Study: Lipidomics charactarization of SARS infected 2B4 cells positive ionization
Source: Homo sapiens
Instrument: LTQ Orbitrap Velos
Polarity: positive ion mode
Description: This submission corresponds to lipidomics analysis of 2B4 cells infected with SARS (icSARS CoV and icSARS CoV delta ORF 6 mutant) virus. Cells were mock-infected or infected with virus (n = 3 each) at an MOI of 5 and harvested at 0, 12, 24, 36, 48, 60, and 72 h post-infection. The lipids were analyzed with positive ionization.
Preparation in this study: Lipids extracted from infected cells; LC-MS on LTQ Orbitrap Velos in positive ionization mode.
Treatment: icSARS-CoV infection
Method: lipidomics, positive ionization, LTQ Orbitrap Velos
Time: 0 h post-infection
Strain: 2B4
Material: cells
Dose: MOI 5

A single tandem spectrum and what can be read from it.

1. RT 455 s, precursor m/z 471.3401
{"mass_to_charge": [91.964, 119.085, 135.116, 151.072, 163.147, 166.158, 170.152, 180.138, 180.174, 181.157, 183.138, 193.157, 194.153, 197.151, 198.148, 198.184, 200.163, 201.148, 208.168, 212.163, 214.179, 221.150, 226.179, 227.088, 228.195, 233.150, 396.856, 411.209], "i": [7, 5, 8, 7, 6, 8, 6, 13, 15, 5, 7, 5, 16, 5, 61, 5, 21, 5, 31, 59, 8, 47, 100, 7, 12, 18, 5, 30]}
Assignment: Tentative composition C25H47N2O6+. (p = 0.58).
Peak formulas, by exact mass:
119.085 C9H11+
135.116 C10H15+
163.147 C12H19+
166.158 C11H20N+
180.138 C11H18NO+
180.174 C12H22N+
181.157 C12H21O+
183.138 C11H19O2+
193.157 C13H21O+
194.153 C12H20NO+
198.148 C11H20NO2+
198.184 C12H24NO+
200.163 C11H22NO2+
201.148 C11H21O3+
208.168 C13H22NO+
212.163 C12H22NO2+
214.179 C12H24NO2+
226.179 C13H24NO2+
228.195 C13H26NO2+
